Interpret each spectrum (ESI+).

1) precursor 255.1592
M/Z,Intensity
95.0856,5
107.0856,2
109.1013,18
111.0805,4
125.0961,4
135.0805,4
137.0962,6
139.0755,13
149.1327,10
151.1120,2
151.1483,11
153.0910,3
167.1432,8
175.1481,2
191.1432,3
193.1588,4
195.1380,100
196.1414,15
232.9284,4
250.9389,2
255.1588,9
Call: Ion C14H23O4+, likely [M+H]+ of C14H22O4; structure open. tR 4.2 min.
Assigned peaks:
  255.1588 = C14H23O4+ precursor
  195.1380 = C12H19O2+ (loss of C2H4O2)
  167.1432 = C11H19O+ (loss of C3H4O3)
  151.1483 = C11H19+
  149.1327 = C11H17+
  139.0755 = C8H11O2+
  137.0962 = C9H13O+
  125.0961 = C8H13O+
  109.1013 = C8H13+
  95.0856 = C7H11+

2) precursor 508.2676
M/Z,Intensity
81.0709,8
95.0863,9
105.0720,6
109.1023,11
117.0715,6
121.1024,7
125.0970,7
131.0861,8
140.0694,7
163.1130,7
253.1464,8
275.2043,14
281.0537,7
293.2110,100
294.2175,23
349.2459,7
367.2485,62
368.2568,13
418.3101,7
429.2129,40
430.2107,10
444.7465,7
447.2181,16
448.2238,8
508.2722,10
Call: Losses from the precursor: C2H8NO4P to 367.2485. Small ions: 131.0861 C10H11+, 125.0970 C8H13O+, 109.1023 C8H13+, 95.0863 C7H11+, 81.0709 C6H9+. tR 4.2 min.

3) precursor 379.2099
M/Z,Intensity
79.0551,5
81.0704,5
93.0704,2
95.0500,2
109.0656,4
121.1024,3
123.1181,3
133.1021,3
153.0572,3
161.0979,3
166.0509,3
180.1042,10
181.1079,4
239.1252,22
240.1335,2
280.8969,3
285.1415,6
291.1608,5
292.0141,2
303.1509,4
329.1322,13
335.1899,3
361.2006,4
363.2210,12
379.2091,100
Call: Losses from the precursor: H2O to 361.2006. Small ions: 133.1021 C10H13+, 109.0656 C7H9O+, 95.0500 C6H7O+, 93.0704 C7H9+, 81.0704 C6H9+, 79.0551 C6H7+. tR 4.2 min.

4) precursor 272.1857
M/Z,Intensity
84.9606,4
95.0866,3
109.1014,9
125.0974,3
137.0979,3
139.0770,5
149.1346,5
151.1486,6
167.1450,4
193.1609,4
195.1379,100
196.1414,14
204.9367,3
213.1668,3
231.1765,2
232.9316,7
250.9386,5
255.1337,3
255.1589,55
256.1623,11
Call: Ion C14H26NO4+, likely [M+NH4]+ of C14H22O4; structure open. This scan alone may not settle the call. tR 4.2 min.
Assigned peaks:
  255.1589 = C14H23O4+ (loss of NH3)
  195.1379 = C12H19O2+ (loss of C2H7NO2)
  151.1486 = C11H19+
  109.1014 = C8H13+

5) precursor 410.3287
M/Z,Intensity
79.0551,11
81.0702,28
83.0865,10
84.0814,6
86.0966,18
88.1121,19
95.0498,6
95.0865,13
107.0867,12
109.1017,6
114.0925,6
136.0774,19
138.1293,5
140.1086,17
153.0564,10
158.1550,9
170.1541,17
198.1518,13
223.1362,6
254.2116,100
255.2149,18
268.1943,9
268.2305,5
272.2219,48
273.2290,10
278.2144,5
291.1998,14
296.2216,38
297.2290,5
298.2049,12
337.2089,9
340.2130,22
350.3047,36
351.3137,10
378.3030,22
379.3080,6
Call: Losses from the precursor: CH4O to 378.3030. Small ions: 158.1550 C9H20NO+, 109.1017 C8H13+, 95.0865 C7H11+, 95.0498 C6H7O+, 88.1121 C5H14N+, 86.0966 C5H12N+, 84.0814 C5H10N+, 83.0865 C6H11+, 81.0702 C6H9+, 79.0551 C6H7+. Commonly read as 86.0966 (leucine or isoleucine immonium), though other structures fit. Tentative formulas, best first: C24H44NO4+ (61% of fragment height). tR 4.2 min.

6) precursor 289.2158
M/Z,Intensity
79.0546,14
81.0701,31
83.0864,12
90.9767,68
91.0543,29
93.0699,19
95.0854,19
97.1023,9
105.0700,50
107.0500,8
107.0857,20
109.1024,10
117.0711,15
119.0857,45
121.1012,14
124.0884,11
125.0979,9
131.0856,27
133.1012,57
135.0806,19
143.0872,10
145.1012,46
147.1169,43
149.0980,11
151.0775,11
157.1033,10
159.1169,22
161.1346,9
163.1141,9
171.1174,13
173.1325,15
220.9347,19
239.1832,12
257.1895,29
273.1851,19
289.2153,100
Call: Ion formula C19H29O2+; adduct and structure open. tR 4.2 min.
Assigned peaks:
  289.2153 = C19H29O2+ precursor
  273.1851 = C18H25O2+ (loss of CH4)
  257.1895 = C18H25O+ (loss of CH4O)
  173.1325 = C13H17+
  171.1174 = C13H15+
  159.1169 = C12H15+
  147.1169 = C11H15+
  145.1012 = C11H13+
  135.0806 = C9H11O+
  133.1012 = C10H13+
  131.0856 = C10H11+
  121.1012 = C9H13+
  119.0857 = C9H11+
  107.0857 = C8H11+
  107.0500 = C7H7O+
  105.0700 = C8H9+
  95.0854 = C7H11+
  93.0699 = C7H9+
  91.0543 = C7H7+
  83.0864 = C6H11+
  81.0701 = C6H9+
  79.0546 = C6H7+

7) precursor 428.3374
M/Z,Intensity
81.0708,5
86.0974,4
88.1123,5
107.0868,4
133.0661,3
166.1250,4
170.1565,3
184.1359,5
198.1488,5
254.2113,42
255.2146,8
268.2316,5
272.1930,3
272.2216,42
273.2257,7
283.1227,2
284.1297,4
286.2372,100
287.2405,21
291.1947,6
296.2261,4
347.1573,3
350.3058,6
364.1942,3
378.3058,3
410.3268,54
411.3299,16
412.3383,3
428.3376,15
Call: Ion formula probably C24H46NO5+. tR 4.2 min.
Assigned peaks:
  428.3376 = C24H46NO5+ precursor
  410.3268 = C24H44NO4+ (loss of H2O)
  350.3058 = C22H40NO2+ (loss of C2H6O3)
  286.2372 = C16H32NO3+
  272.2216 = C15H30NO3+
  254.2113 = C15H28NO2+
  198.1488 = C11H20NO2+
  88.1123 = C5H14N+
  86.0974 = C5H12N+
  81.0708 = C6H9+

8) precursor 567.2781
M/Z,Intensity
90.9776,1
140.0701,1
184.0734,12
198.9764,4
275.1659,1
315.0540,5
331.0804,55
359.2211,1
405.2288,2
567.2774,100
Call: Ion formula probably C27H44NaO11+. This scan alone may not settle the call. tR 4.2 min.

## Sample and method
Source: Zea mays with Bacillus subtilis
MS platform: Q-Exactive
Preparation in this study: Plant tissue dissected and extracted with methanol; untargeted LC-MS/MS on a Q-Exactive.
Treatment: Bacillus subtilis inoculation
Material: corn plant tissue
Extract: methanol
Project: Corn-Bacillus Interaction V
